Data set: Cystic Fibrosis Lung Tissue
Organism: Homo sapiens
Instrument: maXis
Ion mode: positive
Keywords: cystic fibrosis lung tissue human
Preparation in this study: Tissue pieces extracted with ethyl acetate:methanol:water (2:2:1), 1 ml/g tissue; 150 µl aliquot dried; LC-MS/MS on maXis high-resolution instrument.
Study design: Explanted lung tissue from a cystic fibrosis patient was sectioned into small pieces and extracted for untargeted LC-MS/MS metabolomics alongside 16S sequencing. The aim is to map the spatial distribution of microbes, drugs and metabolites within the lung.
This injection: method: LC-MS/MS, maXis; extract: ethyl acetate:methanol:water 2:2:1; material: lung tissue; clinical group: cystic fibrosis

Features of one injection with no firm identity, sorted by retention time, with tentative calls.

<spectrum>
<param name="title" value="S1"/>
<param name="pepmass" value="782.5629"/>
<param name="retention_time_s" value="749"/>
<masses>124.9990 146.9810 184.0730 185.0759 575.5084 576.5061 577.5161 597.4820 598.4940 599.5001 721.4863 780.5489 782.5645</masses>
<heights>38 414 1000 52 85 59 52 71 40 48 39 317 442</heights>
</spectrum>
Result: Tentative composition C44H81NO8P+. Likely class: Glycerophospholipids. Estimated probability 0.70.
Fragment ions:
  m/z 576.5061 C33H71NO4P+
  m/z 577.5161 C37H69O4+
  m/z 599.5001 C39H67O4+ loss of C5H14NO4P
  m/z 782.5645 C44H81NO8P+ (precursor)

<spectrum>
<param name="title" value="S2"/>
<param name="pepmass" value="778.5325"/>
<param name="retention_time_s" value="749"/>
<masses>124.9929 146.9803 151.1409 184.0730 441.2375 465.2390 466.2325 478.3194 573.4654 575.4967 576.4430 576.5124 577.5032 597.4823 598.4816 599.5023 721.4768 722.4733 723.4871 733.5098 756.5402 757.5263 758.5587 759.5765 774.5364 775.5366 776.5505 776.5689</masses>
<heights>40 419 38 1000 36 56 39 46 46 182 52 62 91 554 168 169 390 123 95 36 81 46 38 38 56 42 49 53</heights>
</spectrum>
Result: Tentative composition C42H78NNaO8P+. Likely class: Glycerophospholipids. Estimated probability 0.59.
Fragment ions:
  m/z 146.9803 C2H5NaO4P+
  m/z 465.2390 C23H39NaO6P+
  m/z 721.4768 C39H71NaO8P+ loss of C3H7N
  m/z 722.4733 C38H70NNaO8P+ loss of C4H8
  m/z 723.4871 C39H73NaO8P+ loss of C3H5N

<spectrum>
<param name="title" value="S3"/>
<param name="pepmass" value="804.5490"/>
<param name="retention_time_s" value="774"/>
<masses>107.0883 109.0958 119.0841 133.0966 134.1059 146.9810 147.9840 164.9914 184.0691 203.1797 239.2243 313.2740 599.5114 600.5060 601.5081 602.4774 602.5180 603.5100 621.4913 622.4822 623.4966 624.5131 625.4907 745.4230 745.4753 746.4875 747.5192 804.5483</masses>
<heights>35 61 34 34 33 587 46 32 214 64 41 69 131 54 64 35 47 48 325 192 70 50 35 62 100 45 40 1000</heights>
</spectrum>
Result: Tentative composition C46H79NO8P+.

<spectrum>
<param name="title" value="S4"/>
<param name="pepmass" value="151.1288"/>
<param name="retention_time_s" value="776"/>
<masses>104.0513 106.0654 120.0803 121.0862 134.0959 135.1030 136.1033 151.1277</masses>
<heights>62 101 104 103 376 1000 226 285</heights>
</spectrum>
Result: Formula: undetermined. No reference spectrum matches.

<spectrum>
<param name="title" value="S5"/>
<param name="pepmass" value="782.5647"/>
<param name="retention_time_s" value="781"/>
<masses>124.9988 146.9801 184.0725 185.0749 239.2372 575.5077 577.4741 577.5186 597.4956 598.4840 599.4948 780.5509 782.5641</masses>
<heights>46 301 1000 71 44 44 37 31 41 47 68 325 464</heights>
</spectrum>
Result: Tentative composition C44H81NO8P+. Likely class: Glycerophospholipids. Estimated probability 0.70.
Fragment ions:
  m/z 124.9988 C2H6O4P+
  m/z 239.2372 C16H31O+
  m/z 598.4840 C38H64NO4+ loss of C6H17O4P
  m/z 782.5641 C44H81NO8P+ (precursor)

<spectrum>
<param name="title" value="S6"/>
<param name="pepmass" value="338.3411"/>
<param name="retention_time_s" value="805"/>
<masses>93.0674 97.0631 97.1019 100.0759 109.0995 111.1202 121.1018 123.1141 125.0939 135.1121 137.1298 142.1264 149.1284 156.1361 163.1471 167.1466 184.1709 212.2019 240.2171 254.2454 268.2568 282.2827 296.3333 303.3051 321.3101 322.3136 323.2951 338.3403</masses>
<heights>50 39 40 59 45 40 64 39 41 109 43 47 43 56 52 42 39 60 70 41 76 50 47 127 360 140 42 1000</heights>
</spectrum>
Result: The ion is C22H44NO+.

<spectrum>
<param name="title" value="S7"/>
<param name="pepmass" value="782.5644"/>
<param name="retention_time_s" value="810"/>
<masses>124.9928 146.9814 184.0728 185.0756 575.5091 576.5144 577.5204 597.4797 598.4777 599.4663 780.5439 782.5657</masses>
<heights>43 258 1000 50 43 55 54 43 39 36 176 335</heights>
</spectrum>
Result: Tentative composition C44H81NO8P+. Likely class: Glycerophospholipids. Estimated probability 0.70.
Fragment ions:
  m/z 597.4797 C32H70O7P+ loss of C12H11NO
  m/z 782.5657 C44H81NO8P+ (precursor)

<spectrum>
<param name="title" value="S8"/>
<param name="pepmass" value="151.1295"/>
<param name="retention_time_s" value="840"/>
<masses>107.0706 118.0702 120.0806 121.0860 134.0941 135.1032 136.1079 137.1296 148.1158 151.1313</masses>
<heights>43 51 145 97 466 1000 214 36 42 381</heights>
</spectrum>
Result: Formula: undetermined. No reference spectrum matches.

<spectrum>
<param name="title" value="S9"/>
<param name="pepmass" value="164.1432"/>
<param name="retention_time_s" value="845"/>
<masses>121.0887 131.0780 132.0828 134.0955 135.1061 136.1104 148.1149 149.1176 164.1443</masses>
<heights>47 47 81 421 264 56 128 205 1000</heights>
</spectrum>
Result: Tentative composition C11H18N+. This spectrum alone may not be enough to confirm it.

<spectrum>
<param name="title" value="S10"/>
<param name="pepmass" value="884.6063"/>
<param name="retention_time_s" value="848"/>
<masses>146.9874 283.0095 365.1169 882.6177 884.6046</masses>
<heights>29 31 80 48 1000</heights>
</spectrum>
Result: The ion is C46H87NNaO13+. Another ion of the same compound would help confirm this.

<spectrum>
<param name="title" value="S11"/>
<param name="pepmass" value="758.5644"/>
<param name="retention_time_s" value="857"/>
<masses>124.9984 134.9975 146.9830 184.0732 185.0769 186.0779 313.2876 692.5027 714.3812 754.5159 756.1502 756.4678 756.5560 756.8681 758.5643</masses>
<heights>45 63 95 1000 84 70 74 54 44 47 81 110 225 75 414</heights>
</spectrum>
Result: Probably PC 34:2, C42H80NO8P, as [M+H]+. Estimated probability 0.84.
Fragment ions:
  m/z 124.9984 C2H6O4P+
  m/z 146.9830 C4H4O4P+
  m/z 313.2876 C23H37+
  m/z 692.5027 C40H71NO6P+ loss of C2H10O2
  m/z 758.5643 C42H81NO8P+ (precursor)

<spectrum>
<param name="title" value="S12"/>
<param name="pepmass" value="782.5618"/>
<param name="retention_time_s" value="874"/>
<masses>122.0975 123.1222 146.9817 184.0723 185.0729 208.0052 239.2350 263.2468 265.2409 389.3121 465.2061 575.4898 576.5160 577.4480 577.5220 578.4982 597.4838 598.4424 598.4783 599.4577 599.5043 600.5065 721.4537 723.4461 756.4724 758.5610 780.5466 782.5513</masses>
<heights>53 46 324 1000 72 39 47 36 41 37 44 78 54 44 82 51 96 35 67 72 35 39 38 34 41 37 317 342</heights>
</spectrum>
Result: Tentative composition C44H81NO8P+. Likely class: Glycerophospholipids. Estimated probability 0.70.
Fragment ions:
  m/z 239.2350 C16H31O+

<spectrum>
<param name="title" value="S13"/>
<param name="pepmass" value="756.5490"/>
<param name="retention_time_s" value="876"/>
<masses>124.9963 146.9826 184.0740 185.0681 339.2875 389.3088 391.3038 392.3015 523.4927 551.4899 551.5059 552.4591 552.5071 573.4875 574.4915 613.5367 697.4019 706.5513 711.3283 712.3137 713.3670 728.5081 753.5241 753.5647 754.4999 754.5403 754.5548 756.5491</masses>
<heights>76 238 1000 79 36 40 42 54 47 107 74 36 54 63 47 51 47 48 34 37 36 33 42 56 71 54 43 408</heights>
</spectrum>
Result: Probably PC 34:3, C42H78NO8P, as [M+H]+. Estimated probability 0.76.
Fragment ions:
  m/z 573.4875 C37H65O4+ loss of C5H14NO4P
  m/z 574.4915 C33H69NO4P+ loss of C9H10O4
  m/z 756.5491 C42H79NO8P+ (precursor)

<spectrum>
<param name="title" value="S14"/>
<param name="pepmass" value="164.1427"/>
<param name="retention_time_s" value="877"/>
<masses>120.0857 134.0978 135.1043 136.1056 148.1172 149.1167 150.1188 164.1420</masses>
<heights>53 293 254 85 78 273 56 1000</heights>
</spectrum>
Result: Tentative composition C11H18N+. This spectrum alone may not be enough to confirm it.

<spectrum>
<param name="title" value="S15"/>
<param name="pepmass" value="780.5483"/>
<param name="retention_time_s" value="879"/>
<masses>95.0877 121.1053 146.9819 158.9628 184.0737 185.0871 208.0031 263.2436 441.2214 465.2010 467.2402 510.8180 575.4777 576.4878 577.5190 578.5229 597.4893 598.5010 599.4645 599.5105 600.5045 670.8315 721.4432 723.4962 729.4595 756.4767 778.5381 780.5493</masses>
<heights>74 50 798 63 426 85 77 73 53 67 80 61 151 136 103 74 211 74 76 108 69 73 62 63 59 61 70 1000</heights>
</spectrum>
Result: Probably PC 34:2, C42H80NO8P, as [M+Na]+. Estimated probability 0.89.
Fragment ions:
  m/z 146.9819 C2H5NaO4P+
  m/z 467.2402 C22H39NNaO6P+•
  m/z 597.4893 C39H65O4+ loss of C3H15NNaO4P
  m/z 600.5045 C33H72NNaO4P+ loss of C9H8O4
  m/z 723.4962 C39H73NaO8P+ loss of C3H7N
  m/z 780.5493 C42H80NNaO8P+ (precursor)
